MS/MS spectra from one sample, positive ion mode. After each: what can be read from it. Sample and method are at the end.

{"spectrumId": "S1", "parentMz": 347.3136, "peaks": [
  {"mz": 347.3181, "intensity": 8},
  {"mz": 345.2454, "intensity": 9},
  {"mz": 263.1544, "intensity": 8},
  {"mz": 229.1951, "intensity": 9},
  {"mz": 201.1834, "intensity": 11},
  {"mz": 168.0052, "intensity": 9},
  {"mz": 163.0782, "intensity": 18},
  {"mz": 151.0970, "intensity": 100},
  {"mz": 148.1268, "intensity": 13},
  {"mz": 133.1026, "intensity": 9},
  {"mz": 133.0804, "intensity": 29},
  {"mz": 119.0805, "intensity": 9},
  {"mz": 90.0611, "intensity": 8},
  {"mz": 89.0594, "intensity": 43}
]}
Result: Fragments with one fitting formula: 119.0805 C4H11N2O2+, 89.0594 C4H9O2+. Often a marker: 89.0594 (polyethylene glycol unit); isomers are possible. Tentative formulas, best first: C20H43O4+ (score 0.09, explains 30%). RT 425 s.

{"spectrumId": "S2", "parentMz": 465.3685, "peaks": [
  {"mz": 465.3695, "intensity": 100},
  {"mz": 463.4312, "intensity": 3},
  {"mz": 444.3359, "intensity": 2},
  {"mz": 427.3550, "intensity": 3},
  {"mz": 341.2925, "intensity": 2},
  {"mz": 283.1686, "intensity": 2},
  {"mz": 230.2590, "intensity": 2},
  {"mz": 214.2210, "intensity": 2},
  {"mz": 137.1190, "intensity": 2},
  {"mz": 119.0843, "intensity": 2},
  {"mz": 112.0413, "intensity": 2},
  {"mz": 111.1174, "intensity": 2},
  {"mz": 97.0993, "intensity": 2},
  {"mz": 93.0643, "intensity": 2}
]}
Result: Best ion formula, uncertain: C30H50NaO2+. A better scan would help confirm this. RT 520 s.

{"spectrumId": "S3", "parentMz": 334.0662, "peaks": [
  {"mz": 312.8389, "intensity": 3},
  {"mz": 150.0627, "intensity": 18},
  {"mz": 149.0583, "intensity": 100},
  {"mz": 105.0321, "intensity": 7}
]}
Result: Tentative formulas, best first: C14H12N3O7+ (score 0.36, explains 52%). RT 766 s.

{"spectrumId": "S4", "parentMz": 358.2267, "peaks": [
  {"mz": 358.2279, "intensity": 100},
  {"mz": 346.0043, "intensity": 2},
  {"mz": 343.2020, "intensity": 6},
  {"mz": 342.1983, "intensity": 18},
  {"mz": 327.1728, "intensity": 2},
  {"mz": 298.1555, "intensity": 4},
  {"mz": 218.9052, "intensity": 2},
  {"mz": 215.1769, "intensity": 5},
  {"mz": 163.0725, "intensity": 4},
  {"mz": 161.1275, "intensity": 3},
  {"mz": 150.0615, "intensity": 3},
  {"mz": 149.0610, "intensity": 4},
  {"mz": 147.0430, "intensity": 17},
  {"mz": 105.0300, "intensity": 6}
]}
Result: Best ion formula, uncertain: C24H28N3+. RT 292 s.

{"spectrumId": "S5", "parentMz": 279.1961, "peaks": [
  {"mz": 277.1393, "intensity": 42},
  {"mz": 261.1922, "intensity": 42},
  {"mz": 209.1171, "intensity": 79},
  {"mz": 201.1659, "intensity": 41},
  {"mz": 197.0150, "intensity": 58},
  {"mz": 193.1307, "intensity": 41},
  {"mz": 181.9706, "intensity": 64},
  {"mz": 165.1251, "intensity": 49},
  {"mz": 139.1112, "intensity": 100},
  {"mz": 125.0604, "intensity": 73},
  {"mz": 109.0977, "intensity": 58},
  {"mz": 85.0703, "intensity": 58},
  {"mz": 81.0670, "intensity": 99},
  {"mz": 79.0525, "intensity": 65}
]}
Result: Best ion formula, uncertain: C17H27O3+. RT 282 s.

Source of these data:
Sample origin: Homo sapiens
MS platform: maXis
Study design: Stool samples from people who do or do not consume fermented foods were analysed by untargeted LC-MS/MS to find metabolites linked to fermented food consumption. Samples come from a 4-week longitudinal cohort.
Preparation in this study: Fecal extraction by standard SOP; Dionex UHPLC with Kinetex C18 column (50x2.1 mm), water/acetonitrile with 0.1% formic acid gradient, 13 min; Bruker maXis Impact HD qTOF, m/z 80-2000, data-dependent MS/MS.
Sample metadata: material: feces
Data set: Danone fermentation study
Accession: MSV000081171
